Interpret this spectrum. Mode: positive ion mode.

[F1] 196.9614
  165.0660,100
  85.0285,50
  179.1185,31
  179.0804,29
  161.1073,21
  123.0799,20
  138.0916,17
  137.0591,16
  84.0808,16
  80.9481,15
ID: Reads as inorganic or metal-containing ion. A better scan would help confirm this. Retention 0.6 min.

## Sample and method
Source given for the study: environmental samples
Instrument: Q Exactive
Study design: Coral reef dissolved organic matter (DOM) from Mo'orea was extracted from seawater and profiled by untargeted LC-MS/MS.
Setting: coral reef, Mo'orea
Material: seawater DOM (PPL extract)
Method: Q Exactive LC-MS/MS, PPL extract
Study: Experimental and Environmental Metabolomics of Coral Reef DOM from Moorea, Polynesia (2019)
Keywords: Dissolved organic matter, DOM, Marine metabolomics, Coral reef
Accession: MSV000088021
